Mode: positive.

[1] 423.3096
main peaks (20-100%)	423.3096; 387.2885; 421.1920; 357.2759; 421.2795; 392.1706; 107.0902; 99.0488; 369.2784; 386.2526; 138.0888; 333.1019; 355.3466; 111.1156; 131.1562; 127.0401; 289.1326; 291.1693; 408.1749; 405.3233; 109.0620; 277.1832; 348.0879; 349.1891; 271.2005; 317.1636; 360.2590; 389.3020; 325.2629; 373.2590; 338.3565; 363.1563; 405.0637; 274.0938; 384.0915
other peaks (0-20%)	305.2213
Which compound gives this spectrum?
Precursor loses 2 H2O to 387.2885, 3 H2O to 369.2784. Tentative composition C25H43O5+. Some main peaks are unassigned, so the spectrum may be mixed. Elutes at 1257 s.

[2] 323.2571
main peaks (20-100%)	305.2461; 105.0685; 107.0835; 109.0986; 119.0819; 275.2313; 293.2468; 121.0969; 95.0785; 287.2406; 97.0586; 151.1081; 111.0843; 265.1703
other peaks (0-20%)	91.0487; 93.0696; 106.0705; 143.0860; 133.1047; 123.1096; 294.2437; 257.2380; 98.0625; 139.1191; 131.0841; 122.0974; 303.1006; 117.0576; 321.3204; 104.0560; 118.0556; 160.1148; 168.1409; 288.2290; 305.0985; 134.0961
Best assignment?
Precursor loses H2O to 305.2461, CH2O to 293.2468. The ion is C20H35O3+. Some main peaks are unassigned, so the spectrum may be mixed. Elutes at 1229 s.

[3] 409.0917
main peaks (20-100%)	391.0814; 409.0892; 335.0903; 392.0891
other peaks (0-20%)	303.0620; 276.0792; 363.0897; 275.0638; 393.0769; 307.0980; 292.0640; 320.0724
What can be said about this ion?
Precursor loses H2O to 391.0814, C2H2O3 to 335.0903. Tentative composition C22H17O8+. Elutes at 1359 s.

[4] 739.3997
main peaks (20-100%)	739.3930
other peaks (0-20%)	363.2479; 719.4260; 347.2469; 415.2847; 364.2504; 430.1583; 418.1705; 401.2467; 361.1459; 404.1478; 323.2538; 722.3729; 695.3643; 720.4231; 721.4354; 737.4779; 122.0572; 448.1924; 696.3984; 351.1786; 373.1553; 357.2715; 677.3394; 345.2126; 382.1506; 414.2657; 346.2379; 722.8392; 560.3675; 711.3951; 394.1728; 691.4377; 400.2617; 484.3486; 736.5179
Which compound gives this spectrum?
Precursor loses NH3 to 722.3729, CO to 711.3951. Elutes at 1231 s.

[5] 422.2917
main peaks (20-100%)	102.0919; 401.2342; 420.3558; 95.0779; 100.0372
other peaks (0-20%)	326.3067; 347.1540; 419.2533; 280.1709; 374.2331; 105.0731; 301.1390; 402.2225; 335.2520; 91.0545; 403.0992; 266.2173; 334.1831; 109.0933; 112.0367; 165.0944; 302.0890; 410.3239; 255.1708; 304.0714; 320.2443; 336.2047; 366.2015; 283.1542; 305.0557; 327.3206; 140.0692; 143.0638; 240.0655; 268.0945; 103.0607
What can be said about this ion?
Peaks explained: 102.0919 C5H12NO+, 100.0372 C4H6NO2+. Tentative composition C24H40NO5+. Elutes at 1337 s.

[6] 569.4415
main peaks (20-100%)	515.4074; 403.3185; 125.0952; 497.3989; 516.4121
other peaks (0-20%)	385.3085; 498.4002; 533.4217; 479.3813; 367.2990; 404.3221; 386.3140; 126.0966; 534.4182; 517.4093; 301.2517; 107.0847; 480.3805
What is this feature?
Precursor loses 2 H2O to 533.4217, 3 H2O to 515.4074. C33H61O7+; most likely C33H60O7 as [M+H]+. No structure assigned. Elutes at 1242 s.
Structure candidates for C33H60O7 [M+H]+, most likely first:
  CCCC(C)C=C(C)C(O)C(C)C=CCCC(O)C(C)C(O)C(C)C(O)C(C)C1OC(C(C)C(=O)O)CCC1C, p=0.15
  not listed, p=0.85

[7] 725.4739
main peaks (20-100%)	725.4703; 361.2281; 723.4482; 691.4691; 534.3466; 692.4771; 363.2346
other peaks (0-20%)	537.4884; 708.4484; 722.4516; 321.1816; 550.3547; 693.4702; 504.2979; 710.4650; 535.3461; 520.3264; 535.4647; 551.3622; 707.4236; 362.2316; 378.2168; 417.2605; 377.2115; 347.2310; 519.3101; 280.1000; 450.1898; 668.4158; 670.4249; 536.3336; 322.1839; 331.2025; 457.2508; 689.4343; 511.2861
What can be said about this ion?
Precursor loses NH3 to 708.4484. Formula candidates: C42H65N2O8+, score 0.20. Elutes at 1321 s.

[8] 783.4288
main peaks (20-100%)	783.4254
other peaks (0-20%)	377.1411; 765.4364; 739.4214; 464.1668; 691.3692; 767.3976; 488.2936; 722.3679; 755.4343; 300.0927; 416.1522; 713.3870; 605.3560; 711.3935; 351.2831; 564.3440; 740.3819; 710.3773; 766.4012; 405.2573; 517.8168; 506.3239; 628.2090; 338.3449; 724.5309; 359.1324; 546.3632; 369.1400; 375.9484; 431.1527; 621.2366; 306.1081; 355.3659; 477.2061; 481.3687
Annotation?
Precursor loses NH3 to 766.4012, CO to 755.4343. Elutes at 1327 s.

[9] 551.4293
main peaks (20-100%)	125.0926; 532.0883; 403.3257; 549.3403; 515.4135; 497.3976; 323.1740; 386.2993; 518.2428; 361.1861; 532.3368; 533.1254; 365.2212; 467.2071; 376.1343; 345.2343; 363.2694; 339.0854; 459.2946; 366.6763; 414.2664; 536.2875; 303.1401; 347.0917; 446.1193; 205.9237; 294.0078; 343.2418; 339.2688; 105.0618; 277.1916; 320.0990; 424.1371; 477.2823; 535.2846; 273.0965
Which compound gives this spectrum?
Precursor loses 3 H2O to 497.3976. Tentative composition C33H59O6+. This ion alone may not settle the call. Some main peaks are unassigned, so the spectrum may be mixed. Elutes at 1242 s.

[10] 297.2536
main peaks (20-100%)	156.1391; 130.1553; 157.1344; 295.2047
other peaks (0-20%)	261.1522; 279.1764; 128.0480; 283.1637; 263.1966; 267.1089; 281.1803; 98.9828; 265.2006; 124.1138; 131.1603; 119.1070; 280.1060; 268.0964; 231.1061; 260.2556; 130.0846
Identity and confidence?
By mass alone: 157.1344 C8H17N2O+, 119.1070 C6H15O2+. Elutes at 1365 s.

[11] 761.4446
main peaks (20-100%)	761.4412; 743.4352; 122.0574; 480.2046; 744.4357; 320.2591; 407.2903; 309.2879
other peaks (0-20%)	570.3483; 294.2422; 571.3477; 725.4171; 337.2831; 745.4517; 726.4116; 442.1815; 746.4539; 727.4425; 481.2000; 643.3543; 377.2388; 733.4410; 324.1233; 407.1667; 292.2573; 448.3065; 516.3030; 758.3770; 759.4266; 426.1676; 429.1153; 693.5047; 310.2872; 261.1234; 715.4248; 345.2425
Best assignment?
Precursor loses H2O to 743.4352, 2 H2O to 725.4171. Elutes at 1324 s.

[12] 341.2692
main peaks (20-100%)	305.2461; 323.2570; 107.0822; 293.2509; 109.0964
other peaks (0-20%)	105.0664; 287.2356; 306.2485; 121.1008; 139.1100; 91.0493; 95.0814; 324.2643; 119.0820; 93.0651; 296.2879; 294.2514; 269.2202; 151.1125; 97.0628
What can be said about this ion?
Precursor loses H2O to 323.2570, 2 H2O to 305.2461, 3 H2O to 287.2356. C20H37O4+; most likely C20H36O4 as [M+H]+. No structure assigned. Elutes at 1236 s.

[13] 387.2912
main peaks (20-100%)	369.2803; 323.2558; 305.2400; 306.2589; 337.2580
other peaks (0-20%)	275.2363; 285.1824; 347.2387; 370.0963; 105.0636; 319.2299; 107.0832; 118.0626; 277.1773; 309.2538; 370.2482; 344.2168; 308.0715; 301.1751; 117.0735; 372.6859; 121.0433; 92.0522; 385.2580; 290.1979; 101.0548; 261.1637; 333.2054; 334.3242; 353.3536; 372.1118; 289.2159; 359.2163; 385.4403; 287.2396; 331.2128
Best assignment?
Precursor loses H2O to 369.2803, C5H8 to 319.2299. By mass alone: 105.0636 C3H9N2O2+. Elutes at 1228 s.

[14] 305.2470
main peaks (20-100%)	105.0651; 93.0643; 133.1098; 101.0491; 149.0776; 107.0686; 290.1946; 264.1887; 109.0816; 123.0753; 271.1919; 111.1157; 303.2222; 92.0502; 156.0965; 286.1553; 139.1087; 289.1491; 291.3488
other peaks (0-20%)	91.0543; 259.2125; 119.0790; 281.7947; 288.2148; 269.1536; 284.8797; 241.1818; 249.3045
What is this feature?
By mass alone: 111.1157 C8H15+. Elutes at 1327 s.

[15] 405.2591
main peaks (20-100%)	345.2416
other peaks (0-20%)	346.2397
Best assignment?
Tentative composition C22H38NaO5+. Elutes at 1328 s.

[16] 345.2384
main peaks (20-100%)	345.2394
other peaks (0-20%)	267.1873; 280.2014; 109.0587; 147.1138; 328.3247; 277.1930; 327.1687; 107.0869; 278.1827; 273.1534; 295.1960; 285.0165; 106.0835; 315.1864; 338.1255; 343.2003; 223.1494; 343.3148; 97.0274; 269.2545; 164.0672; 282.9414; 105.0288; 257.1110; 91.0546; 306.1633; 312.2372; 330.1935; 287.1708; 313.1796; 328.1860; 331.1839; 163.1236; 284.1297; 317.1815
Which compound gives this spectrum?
Precursor loses C6H6 to 267.1873. By mass alone: 107.0869 C8H11+. Formula candidates: C17H33N2O5+, score 0.12. Elutes at 1268 s.

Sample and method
Source: Bacteria (unidentified marine isolate)
Mass spectrometer: micrOTOF-Q II
Medium: A1 liquid medium
Method: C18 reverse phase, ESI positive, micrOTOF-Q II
Material: bacterial culture extract
Extract: ethyl acetate
Insecticidal activity class: C
Title: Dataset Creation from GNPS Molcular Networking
